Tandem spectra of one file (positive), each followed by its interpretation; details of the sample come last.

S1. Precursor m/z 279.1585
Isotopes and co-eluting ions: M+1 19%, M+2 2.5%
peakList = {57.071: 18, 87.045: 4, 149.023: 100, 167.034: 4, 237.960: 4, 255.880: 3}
C16H23O4+; most likely C16H22O4 as [M+H]+. No structure assigned. (p = 0.99). RT 1122 s. Energy setting: 30.
Possible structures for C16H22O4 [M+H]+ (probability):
- Dibutyl phthalate, CCCCOC(=O)c1ccccc1C(=O)OCCCC: 0.30
- Diisobutyl phthalate, CC(C)COC(=O)c1ccccc1C(=O)OCC(C)C: 0.11
- not listed: 0.59
Fragment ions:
- 57.071: C4H9+
- 149.023: C8H5O3+ loss of C8H18O
- 167.034: C8H7O4+ loss of C8H16

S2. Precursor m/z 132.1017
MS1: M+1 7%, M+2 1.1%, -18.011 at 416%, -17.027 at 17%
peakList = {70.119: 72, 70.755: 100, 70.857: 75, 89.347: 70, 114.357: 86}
Ion formula C6H14NO2+; adduct and structure open. A better scan would help confirm this. Some main peaks are unassigned, so the spectrum may be mixed. RT 1138 s. Energy setting: 30.

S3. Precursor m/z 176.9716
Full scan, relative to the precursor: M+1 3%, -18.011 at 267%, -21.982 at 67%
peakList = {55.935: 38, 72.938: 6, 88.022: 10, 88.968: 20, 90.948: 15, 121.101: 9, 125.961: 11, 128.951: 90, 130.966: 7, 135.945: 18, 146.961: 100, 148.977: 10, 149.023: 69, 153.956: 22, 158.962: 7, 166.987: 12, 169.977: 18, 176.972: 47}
Reads as inorganic or metal-containing ion. (p = 0.80). RT 1124 s. Energy setting: 30.

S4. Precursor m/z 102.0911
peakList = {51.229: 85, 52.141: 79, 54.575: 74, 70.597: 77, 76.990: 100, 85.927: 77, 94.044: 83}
Best ion formula, uncertain: C5H12NO+. Some main peaks are unassigned, so the spectrum may be mixed. The spectrum may be mixed. RT 1143 s. Energy setting: 30.

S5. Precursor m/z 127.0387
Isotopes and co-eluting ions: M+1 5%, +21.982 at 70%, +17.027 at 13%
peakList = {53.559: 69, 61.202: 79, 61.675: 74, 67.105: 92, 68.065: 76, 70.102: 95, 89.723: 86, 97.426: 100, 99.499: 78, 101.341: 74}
Best ion formula, uncertain: C6H7O3+. Another ion of the same compound would help confirm this. Some main peaks are unassigned, so the spectrum may be mixed. RT 1123 s. Energy setting: 30.

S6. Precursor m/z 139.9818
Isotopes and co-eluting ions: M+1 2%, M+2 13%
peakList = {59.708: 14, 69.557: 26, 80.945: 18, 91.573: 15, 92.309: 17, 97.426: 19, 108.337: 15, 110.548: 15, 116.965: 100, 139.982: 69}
Reads as inorganic or metal-containing ion. A better scan would help confirm this. (p = 0.76). RT 1120 s. Energy setting: 30.

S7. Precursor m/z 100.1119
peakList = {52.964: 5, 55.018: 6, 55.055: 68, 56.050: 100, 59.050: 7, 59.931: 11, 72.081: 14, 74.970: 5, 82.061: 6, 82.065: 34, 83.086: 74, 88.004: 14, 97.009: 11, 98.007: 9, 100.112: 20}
Best ion formula, uncertain: C6H14N+. This spectrum alone may not be enough to confirm it. (p = 0.83) The spectrum may be mixed. RT 1130 s. Energy setting: 30.
Possible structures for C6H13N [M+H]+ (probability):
- Cyclohexylamine, NC1CCCCC1: 0.42
- not listed: 0.58
Fragment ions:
- 55.055: C4H7+ loss of C2H7N
- 56.050: C3H6N+ loss of C3H8
- 72.081: C4H10N+ loss of C2H4
- 83.086: C6H11+ loss of NH3
- 100.112: precursor

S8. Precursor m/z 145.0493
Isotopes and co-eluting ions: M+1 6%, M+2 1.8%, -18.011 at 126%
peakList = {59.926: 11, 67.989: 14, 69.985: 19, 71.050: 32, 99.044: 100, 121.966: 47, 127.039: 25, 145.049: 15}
Ion formula C6H9O4+; adduct and structure open. A better scan would help confirm this. (p = 0.98). RT 1125 s. Energy setting: 30.
Fragment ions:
- 67.989: C3O2+•
- 71.050: C4H7O+ loss of C2H2O3
- 99.044: C5H7O2+ loss of CH2O2
- 127.039: C6H7O3+ loss of H2O
- 145.049: precursor

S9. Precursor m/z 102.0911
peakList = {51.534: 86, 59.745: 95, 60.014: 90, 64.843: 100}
Best ion formula, uncertain: C5H12NO+. A better scan would help confirm this. Some main peaks are unassigned, so the spectrum may be mixed. The spectrum may be mixed. RT 1127 s. Energy setting: 30.

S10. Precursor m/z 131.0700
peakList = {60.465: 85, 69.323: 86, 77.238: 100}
Best ion formula, uncertain: C6H11O3+. A better scan would help confirm this. Some main peaks are unassigned, so the spectrum may be mixed. The spectrum may be mixed. RT 1128 s. Energy setting: 30.

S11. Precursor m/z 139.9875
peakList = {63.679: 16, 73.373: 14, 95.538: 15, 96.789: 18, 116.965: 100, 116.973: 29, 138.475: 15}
Reads as inorganic or metal-containing ion. A better scan would help confirm this. (p = 0.78) The spectrum may be mixed. RT 1118 s. Energy setting: 30.

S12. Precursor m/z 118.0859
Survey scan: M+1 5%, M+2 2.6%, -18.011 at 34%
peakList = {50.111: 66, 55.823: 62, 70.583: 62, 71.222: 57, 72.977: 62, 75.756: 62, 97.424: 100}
Best ion formula, uncertain: C5H12NO2+. A better scan would help confirm this. Some main peaks are unassigned, so the spectrum may be mixed. RT 1131 s. Energy setting: 30.

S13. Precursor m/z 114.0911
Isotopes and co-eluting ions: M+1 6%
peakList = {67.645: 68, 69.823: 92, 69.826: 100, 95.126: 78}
Best ion formula, uncertain: C6H12NO+. A better scan would help confirm this. Some main peaks are unassigned, so the spectrum may be mixed. RT 1119 s. Energy setting: 30.

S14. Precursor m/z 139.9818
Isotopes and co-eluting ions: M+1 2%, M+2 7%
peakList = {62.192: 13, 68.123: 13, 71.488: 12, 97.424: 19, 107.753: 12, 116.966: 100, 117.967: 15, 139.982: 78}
Reads as inorganic or metal-containing ion. A better scan would help confirm this. (p = 0.78). RT 1136 s. Energy setting: 30.

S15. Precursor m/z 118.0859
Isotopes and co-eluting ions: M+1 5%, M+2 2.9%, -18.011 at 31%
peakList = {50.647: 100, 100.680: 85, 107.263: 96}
Best ion formula, uncertain: C5H12NO2+. A better scan would help confirm this. Some main peaks are unassigned, so the spectrum may be mixed. RT 1146 s. Energy setting: 30.

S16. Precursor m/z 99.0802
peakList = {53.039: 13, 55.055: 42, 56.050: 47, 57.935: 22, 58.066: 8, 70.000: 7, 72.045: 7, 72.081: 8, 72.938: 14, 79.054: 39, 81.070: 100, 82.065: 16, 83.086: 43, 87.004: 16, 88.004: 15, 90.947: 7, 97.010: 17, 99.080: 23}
C6H11O+; most likely C6H10O as [M+H]+. No structure assigned. The spectrum may be mixed. RT 1146 s. Energy setting: 30.

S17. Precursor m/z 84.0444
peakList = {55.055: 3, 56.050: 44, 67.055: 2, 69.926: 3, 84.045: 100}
C4H6NO+; most likely C4H5NO as [M+H]+. No structure assigned. (p = 0.80) The spectrum may be mixed. RT 1126 s. Energy setting: 30.
Fragment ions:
- 56.050: C3H6N+ loss of CO
- 84.045: precursor

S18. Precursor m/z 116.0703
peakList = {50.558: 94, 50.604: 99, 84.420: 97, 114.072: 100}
Best ion formula, uncertain: C5H10NO2+. A better scan would help confirm this. Some main peaks are unassigned, so the spectrum may be mixed. The spectrum may be mixed. RT 1124 s. Energy setting: 30.

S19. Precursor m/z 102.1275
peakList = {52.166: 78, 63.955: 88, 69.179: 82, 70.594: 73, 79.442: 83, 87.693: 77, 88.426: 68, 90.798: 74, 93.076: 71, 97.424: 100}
Best ion formula, uncertain: C6H16N+. A better scan would help confirm this. Some main peaks are unassigned, so the spectrum may be mixed. The spectrum may be mixed. RT 1121 s. Energy setting: 30.

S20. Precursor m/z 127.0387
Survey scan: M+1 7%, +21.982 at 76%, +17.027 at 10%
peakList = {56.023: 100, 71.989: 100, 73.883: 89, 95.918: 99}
Best ion formula, uncertain: C6H7O3+. Some main peaks are unassigned, so the spectrum may be mixed. RT 1138 s. Energy setting: 30.

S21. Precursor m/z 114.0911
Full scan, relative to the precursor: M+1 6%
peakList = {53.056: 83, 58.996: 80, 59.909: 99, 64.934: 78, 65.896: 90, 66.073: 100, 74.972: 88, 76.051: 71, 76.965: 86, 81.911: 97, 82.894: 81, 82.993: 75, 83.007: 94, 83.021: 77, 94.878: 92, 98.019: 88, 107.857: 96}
Best ion formula, uncertain: C6H12NO+. Some main peaks are unassigned, so the spectrum may be mixed. RT 1134 s. Energy setting: 30.

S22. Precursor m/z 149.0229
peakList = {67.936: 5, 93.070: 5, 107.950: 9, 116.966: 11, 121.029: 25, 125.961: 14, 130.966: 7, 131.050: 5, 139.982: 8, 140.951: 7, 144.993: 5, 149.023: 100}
Ion formula C8H5O3+; adduct and structure open. May be an in-source fragment. The spectrum may be mixed. RT 1140 s. Energy setting: 30.

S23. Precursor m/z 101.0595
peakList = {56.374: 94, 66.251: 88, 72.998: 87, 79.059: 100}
Best ion formula, uncertain: C5H9O2+. A better scan would help confirm this. Some main peaks are unassigned, so the spectrum may be mixed. The spectrum may be mixed. RT 1149 s. Energy setting: 30.

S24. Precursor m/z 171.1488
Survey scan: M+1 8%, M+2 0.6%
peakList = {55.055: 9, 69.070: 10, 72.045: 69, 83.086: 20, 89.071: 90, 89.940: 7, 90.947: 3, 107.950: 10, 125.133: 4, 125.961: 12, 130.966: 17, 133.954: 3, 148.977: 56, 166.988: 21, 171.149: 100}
[M+H]+ of C9H18N2O; best candidate, uncertain: 3-Cyclohexyl-1,1-dimethylurea, CN(C)C(=O)NC1CCCCC1. (p = 0.58). RT 1119 s. Energy setting: 30.
Possible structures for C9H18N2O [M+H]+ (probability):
- 3-Cyclohexyl-1,1-dimethylurea, CN(C)C(=O)NC1CCCCC1: 0.58
- not listed: 0.42
Fragment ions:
- 55.055: C4H7+ loss of C5H12N2O
- 69.070: C5H9+ loss of C4H10N2O
- 72.045: C3H6NO+ loss of C6H13N
- 83.086: C6H11+ loss of C3H8N2O
- 89.071: C3H9N2O+ loss of C6H10
- 171.149: precursor

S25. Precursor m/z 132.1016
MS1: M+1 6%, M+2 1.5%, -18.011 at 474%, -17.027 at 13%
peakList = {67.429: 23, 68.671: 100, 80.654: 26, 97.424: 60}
Best ion formula, uncertain: C6H14NO2+. A better scan would help confirm this. Some main peaks are unassigned, so the spectrum may be mixed. RT 1122 s. Energy setting: 30.

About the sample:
Mass spectrometer: Thermo Scientific Q Exactive Plus
